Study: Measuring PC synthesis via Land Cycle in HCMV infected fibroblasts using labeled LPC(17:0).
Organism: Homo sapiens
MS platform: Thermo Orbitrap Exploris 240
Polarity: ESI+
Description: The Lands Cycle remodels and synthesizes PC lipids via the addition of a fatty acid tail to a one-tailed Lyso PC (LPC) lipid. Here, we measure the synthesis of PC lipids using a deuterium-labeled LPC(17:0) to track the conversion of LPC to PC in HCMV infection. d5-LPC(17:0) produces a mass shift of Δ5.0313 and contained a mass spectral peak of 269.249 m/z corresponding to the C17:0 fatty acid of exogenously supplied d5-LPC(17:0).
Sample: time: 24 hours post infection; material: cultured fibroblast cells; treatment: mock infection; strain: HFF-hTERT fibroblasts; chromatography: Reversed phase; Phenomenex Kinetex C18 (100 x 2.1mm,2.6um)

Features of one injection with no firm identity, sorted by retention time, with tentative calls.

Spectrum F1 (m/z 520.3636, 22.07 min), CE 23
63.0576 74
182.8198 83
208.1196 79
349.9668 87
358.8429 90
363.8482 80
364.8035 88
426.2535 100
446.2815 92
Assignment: Ion formula probably C30H50NO6+. This scan alone may not settle the call. Much of the strong signal is not assigned to this ion.

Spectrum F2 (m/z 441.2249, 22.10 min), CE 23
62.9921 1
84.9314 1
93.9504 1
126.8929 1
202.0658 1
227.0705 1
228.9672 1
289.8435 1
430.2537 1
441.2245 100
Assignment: Ion formula probably C24H34NaO6+. This scan alone may not settle the call.

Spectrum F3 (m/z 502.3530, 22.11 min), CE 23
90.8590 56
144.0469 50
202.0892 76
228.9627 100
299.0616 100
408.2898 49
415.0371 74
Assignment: Likely siloxane background ion.

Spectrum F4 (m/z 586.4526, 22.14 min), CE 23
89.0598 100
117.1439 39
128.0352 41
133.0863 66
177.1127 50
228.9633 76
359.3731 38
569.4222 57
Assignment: Ion formula probably C29H64NO10+. This scan alone may not settle the call. The spectrum may be mixed.

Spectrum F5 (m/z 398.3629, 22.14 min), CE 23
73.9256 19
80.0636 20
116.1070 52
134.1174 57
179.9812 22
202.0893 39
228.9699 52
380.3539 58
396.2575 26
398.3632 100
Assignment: Ion formula probably C24H48NO3+. This scan alone may not settle the call. The spectrum may be mixed.

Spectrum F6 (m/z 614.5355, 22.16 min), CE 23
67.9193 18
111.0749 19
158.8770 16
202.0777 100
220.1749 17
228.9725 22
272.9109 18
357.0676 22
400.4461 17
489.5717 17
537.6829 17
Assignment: Ion formula probably C36H72NO6+. This scan alone may not settle the call. Much of the strong signal is not assigned to this ion.

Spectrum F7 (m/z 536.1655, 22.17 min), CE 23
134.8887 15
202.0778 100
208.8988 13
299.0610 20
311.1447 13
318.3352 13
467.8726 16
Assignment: Likely siloxane background ion. This scan alone may not settle the call.

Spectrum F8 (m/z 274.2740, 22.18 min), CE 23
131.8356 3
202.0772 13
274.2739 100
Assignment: Ion formula probably C16H36NO2+. This scan alone may not settle the call.
